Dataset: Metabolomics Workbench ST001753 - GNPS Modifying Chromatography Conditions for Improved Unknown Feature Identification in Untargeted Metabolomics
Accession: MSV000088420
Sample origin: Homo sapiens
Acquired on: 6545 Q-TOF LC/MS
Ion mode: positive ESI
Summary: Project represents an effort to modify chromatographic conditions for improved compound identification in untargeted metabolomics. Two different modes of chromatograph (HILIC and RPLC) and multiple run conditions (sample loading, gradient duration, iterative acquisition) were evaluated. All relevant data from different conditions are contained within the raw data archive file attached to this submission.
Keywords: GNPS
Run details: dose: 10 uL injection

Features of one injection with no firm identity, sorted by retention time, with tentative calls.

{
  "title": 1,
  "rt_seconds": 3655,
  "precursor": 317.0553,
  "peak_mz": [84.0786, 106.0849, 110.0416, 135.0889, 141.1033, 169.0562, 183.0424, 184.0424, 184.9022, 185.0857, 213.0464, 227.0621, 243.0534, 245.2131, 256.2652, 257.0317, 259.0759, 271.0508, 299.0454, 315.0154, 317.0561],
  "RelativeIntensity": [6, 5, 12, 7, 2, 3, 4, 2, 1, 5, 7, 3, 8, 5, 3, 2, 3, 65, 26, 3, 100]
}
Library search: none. Formula candidates: C10H13N4O6S+, score 0.09. Precursor loses H2O to 299.0454, CH2O2 to 271.0508.

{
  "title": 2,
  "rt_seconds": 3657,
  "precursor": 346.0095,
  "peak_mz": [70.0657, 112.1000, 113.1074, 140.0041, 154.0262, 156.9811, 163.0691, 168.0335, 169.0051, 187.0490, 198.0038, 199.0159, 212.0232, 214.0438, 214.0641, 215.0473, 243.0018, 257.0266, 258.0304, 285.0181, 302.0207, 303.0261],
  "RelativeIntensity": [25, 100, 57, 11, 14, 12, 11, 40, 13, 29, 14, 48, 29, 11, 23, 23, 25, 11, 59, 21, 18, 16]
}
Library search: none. No confident formula. Precursor loses CO2 to 302.0207. By mass alone: 113.1074 C6H13N2+, 70.0657 C4H8N+.

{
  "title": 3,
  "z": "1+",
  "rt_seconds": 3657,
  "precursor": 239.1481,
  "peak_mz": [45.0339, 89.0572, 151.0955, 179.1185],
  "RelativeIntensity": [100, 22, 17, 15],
  "ann": ["C2H5O+", "", "C6H15O4+ (loss of C4H8O2)", ""]
}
Ion C10H23O6+, likely [M+H]+ of C10H22O6; structure open. A better scan would help confirm this. (p = 0.85).
Ranked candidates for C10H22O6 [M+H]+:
- pentaethylene glycol, OCCOCCOCCOCCOCCO: 0.46
- something else: 0.54

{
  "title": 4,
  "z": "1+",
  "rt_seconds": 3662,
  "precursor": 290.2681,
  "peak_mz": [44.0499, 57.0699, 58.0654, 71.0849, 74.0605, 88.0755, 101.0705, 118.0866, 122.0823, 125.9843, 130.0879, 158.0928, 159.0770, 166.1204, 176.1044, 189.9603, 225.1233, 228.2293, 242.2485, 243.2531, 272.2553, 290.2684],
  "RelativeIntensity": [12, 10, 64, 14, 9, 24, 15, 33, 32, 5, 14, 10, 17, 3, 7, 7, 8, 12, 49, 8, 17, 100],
  "ann": ["C2H6N+", "C4H9+", "C3H8N+", "C5H11+", "C3H8NO+", "C4H10NO+", "", "C5H12NO2+", "", "", "", "", "", "", "", "", "", "", "C15H32NO+ (loss of CH4O2)", "", "", "precursor"]
}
[M+H]+ of C16H35NO3; a weak lead is N,N-bis(2-hydroxyethyl)dodecan-1-amine oxide, CCCCCCCCCCCC[N+]([O-])(CCO)CCO or something close to it. (p = 0.54).
Ranked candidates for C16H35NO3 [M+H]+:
- N,N-bis(2-hydroxyethyl)dodecan-1-amine oxide, CCCCCCCCCCCC[N+]([O-])(CCO)CCO: 0.54
- CCCCCCCCCCCC(O)C[N+](C)([O-])CCO (in silico): 0.03
- something else: 0.43

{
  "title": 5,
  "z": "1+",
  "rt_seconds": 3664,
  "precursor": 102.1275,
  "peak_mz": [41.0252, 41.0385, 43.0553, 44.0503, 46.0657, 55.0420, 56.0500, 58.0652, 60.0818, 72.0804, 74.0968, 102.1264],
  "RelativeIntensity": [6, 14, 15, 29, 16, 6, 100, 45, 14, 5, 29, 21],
  "ann": ["", "C3H5+ (loss of C3H11N)", "C3H7+ (loss of C3H9N)", "C2H6N+ (loss of C4H10)", "C2H8N+ (loss of C4H8)", "", "", "C3H8N+ (loss of C3H8)", "C3H10N+ (loss of C3H6)", "C4H10N+ (loss of C2H6)", "C4H12N+ (loss of C2H4)", "precursor"]
}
Ion C6H16N+, likely [M+H]+ of C6H15N; structure open. Likely class: Organonitrogen compounds. (p = 0.90).
Ranked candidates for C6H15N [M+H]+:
- hexylamine, CCCCCCN: 0.15
- Dipropylamine, CCCNCCC: 0.04
- something else: 0.81

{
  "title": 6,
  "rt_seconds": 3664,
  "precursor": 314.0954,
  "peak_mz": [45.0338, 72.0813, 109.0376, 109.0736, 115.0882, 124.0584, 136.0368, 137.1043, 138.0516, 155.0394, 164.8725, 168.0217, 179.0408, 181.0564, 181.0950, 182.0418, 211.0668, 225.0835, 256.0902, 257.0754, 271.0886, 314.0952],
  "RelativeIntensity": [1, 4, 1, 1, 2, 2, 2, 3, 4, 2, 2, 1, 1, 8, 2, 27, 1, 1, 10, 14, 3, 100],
  "ann": ["C2H5O+", "C4H10N+", "C3H6N2NaO+", "C4H10N2Na+", "", "", "C5H7NNaO2+", "C6H14N2Na+", "", "", "", "", "", "", "C7H14N2NaO2+", "", "", "C8H14N2NaO4+ (loss of C2H3NO3)", "C8H15N3NaO5+ (loss of C2H2O2)", "", "C9H16N2NaO6+ (loss of HNCO)", "precursor"]
}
[M+Na]+ of C10H17N3O7; best candidate, uncertain: NC(=O)CN(CCN(CC(=O)O)CC(=O)O)CC(=O)O. Likely class: Carboxylic acids and derivatives. (p = 0.51).
Ranked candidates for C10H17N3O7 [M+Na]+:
- NC(=O)CN(CCN(CC(=O)O)CC(=O)O)CC(=O)O: 0.51
- O=C(O)CNC(=O)CNCCN(CC(=O)O)CC(=O)O (in silico): 0.04
- something else: 0.45

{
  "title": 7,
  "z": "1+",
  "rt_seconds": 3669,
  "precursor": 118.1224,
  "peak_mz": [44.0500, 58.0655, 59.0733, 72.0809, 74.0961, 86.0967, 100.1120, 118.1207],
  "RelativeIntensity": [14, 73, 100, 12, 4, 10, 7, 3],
  "ann": ["C2H6N+ (loss of C4H10O)", "C3H8N+ (loss of C3H8O)", "", "C4H10N+ (loss of C2H6O)", "", "C5H12N+ (loss of CH4O)", "C6H14N+ (loss of H2O)", ""]
}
[M+H]+ of C6H15NO, probably N,N-Diethylethanolamine, CCN(CC)CCO. Likely class: Organonitrogen compounds. (p = 0.79).
Ranked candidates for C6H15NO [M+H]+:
- N,N-Diethylethanolamine, CCN(CC)CCO: 0.79
- something else: 0.21

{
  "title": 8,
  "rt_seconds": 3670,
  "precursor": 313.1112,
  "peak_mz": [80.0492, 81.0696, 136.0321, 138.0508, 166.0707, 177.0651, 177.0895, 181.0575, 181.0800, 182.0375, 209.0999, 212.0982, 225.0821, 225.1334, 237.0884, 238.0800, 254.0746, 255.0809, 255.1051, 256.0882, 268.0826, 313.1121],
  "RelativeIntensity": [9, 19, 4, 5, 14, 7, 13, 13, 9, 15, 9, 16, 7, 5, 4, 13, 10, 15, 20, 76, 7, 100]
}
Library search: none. No confident formula. Precursor loses C2H5NO2 to 238.0800. By mass alone: 81.0696 C6H9+, 80.0492 C5H6N+.
